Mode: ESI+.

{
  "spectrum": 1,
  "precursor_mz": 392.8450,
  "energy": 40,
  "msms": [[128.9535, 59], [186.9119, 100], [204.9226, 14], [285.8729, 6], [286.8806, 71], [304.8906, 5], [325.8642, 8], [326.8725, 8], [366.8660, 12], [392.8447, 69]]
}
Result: Likely inorganic or metal-containing ion. Observed at 15.8 min.

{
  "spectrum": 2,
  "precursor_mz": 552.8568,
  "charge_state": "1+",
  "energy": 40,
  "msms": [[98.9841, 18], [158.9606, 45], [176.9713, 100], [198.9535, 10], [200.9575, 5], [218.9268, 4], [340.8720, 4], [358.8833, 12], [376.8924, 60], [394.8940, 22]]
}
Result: Likely inorganic or metal-containing ion. The spectrum may be mixed. Observed at 15.7 min.

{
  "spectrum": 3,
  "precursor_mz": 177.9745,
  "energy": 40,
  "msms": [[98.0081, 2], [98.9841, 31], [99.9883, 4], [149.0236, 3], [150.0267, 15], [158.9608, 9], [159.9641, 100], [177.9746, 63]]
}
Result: Composition CH7O6P2+; not identified further. The selected precursor is its M+1 isotope peak. Observed at 15.7 min.

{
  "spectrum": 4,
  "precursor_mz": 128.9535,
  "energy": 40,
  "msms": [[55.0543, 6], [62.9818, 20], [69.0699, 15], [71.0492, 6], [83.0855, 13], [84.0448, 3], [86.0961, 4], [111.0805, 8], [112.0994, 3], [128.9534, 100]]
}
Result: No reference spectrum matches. No confident formula. The spectrum may be mixed. Observed at 15.8 min.

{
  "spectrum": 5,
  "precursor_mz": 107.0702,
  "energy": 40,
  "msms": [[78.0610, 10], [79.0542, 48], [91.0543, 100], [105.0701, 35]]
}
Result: Likely formula C4H10O3 ([M+H]+, ion C4H11O3+). Some main peaks are unassigned, so the spectrum may be mixed. Observed at 15.7 min.

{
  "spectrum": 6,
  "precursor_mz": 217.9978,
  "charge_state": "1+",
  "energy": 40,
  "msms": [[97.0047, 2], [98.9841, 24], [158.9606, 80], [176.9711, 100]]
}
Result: Ion formula probably C3H10NO6P2+. Class: Organic phosphonic acids and derivatives. Observed at 15.7 min.
Peak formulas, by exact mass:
  158.9606 CH5O5P2+ (C2H5NO lost)
  176.9711 CH7O6P2+ (C2H3N lost)

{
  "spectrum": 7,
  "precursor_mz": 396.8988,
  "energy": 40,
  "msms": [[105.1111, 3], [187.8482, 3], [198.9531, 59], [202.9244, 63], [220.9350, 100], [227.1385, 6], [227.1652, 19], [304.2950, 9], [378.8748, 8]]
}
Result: Likely inorganic or metal-containing ion. Observed at 15.7 min.

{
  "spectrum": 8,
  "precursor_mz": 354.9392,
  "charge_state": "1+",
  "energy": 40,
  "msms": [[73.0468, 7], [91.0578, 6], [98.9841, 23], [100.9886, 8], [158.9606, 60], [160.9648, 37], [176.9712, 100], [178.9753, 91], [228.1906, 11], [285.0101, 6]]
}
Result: Likely inorganic or metal-containing ion. Observed at 15.7 min.

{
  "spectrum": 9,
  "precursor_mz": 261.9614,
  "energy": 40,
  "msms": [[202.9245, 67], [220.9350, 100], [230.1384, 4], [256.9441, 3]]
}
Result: Likely inorganic or metal-containing ion. Observed at 15.8 min.

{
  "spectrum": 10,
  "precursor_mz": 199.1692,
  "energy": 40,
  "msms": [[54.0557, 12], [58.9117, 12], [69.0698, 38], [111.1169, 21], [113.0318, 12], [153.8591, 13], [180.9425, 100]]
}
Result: Composition C12H23O2+; not identified further. The spectrum may be mixed. Observed at 15.8 min.

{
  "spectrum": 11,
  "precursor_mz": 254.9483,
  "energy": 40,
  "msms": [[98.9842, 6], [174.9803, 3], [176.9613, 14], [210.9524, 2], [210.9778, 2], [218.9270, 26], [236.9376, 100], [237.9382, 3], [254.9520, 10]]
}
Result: Likely inorganic or metal-containing ion. Observed at 15.7 min.

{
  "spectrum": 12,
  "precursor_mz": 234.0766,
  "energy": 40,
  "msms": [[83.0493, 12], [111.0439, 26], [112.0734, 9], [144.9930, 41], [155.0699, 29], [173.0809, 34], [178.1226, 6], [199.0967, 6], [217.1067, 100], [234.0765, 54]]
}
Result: Ion formula probably C7H17NNaO4S+. The spectrum may be mixed. Observed at 15.7 min.

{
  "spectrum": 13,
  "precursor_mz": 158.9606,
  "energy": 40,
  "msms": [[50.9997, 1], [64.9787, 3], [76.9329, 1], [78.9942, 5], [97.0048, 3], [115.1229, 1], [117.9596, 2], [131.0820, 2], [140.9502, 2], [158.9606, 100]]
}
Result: Composition CH5O5P2+; not identified further. Another ion of the same compound would help confirm this. Observed at 15.8 min.

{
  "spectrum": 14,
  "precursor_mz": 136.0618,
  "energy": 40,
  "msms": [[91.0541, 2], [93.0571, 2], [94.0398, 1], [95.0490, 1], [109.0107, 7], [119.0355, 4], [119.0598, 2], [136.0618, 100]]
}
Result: Composition C5H6N5+; not identified further. The spectrum may be mixed. Observed at 15.8 min.

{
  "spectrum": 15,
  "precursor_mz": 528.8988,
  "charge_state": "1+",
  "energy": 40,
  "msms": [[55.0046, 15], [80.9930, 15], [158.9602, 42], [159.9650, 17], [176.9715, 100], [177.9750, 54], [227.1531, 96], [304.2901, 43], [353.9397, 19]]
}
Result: Likely inorganic or metal-containing ion. Observed at 15.7 min.

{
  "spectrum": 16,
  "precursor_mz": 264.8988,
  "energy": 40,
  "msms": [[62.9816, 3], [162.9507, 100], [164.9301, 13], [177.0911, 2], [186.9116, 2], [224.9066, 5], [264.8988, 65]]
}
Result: Likely inorganic or metal-containing ion. Observed at 15.8 min.

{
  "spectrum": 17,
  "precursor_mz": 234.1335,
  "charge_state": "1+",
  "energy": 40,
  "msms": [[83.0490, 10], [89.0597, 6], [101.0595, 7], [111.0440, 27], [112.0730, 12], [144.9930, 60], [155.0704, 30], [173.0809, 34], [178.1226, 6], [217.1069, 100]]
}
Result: Likely Lactone G (AA-DEG), O=C1CCCCC(=O)OCCOCCO1 or a close isomer (C10H16O5, [M+NH4]+). Observed at 15.8 min.
Peak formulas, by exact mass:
  83.0490 C5H7O+
  89.0597 C4H9O2+
  101.0595 C5H9O2+
  111.0440 C6H7O2+
  155.0704 C8H11O3+ (C2H9NO2 lost)
  173.0809 C8H13O4+ (C2H7NO lost)
  217.1069 C10H17O5+ (NH3 lost)
Possible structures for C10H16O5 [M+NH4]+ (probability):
  Lactone G (AA-DEG), O=C1CCCCC(=O)OCCOCCO1 (0.41)
  none of these (0.59)

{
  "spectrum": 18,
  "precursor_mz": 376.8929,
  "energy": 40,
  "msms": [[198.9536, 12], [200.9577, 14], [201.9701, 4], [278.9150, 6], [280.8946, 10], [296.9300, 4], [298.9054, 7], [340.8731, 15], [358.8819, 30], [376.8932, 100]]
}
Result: Likely inorganic or metal-containing ion. Observed at 15.7 min.

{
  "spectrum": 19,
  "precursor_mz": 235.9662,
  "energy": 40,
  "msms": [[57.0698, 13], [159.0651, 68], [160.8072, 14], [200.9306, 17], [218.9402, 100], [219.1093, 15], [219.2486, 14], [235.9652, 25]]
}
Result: Likely inorganic or metal-containing ion. The spectrum may be mixed. Observed at 15.7 min.

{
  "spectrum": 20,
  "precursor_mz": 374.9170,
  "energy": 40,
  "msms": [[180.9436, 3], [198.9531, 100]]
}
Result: Likely inorganic or metal-containing ion. Observed at 15.8 min.

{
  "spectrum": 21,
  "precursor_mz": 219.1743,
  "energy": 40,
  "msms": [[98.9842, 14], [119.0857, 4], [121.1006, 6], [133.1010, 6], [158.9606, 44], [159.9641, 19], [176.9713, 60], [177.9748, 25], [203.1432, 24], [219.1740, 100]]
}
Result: Ion formula probably C15H23O+. Some main peaks are unassigned, so the spectrum may be mixed. Observed at 15.7 min.

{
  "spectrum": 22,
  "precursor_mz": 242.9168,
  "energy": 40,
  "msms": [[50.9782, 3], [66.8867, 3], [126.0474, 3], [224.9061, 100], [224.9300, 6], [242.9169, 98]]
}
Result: Likely inorganic or metal-containing ion. Observed at 15.7 min.

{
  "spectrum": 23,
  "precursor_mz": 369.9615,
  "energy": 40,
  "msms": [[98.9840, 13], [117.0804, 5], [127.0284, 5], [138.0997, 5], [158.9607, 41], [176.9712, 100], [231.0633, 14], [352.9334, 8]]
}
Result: Likely inorganic or metal-containing ion. Observed at 15.7 min.

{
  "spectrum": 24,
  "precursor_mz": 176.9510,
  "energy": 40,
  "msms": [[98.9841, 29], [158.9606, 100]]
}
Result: Likely inorganic or metal-containing ion. The spectrum may be mixed. Observed at 15.7 min.

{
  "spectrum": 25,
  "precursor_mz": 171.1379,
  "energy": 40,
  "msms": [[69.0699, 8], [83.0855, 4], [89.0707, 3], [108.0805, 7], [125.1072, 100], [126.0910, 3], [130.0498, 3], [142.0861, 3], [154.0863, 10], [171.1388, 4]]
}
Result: Ion formula probably C10H19O2+. The spectrum may be mixed. Observed at 15.7 min.

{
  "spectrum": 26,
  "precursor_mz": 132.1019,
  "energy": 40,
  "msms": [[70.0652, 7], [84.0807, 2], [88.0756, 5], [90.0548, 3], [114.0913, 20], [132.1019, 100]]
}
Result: [M+H]+ of C6H13NO2; a weak lead is 4-(2-Hydroxyethyl)morpholine, OCCN1CCOCC1 or something close to it. Observed at 15.8 min.
Peak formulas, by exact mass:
  70.0652 C4H8N+ (C2H6O2 lost)
  84.0807 C5H10N+ (CH4O2 lost)
  88.0756 C4H10NO+ (C2H4O lost)
  90.0548 C3H8NO2+ (C3H6 lost)
  114.0913 C6H12NO+ (H2O lost)
  132.1019 C6H14NO2+ precursor
Possible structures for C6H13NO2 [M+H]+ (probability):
  4-(2-Hydroxyethyl)morpholine, OCCN1CCOCC1 (0.54)
  none of these (0.46)

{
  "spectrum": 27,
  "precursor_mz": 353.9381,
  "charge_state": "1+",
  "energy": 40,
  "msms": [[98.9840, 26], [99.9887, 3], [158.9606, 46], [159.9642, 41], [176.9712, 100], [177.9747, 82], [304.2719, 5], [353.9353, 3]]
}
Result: Likely inorganic or metal-containing ion. Observed at 15.7 min.

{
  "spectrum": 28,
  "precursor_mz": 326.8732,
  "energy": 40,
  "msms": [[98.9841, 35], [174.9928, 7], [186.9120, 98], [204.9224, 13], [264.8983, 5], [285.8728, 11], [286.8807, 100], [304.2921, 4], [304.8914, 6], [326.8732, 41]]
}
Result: Likely inorganic or metal-containing ion. Observed at 15.8 min.

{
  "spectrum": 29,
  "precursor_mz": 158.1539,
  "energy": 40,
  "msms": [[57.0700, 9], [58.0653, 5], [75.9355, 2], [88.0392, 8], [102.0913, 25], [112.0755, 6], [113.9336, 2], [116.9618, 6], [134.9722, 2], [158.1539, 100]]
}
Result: Composition C9H20NO+; not identified further. This scan alone may not settle the call. Observed at 15.8 min.
Peak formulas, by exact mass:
  57.0700 C4H9+
  58.0653 C3H8N+
  102.0913 C5H12NO+ (C4H8 lost)
  158.1539 C9H20NO+ precursor

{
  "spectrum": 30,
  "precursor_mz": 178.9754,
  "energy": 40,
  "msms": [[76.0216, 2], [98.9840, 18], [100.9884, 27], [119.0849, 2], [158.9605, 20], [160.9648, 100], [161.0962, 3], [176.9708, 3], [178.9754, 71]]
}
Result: Likely inorganic or metal-containing ion. Observed at 15.7 min.

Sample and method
Instrument: Thermo Q Exactive HF-X Orbitrap
Study design: Untargeted metabolomics of mouse cortex and hippocampus compares normal daily sleep, rebound sleep after gentle sleep deprivation, and sickness sleep after LPS injection. All samples were collected at the same time of day to remove circadian effects.
Run type: pooled QC
Method: data-dependent MS/MS, positive mode
Sample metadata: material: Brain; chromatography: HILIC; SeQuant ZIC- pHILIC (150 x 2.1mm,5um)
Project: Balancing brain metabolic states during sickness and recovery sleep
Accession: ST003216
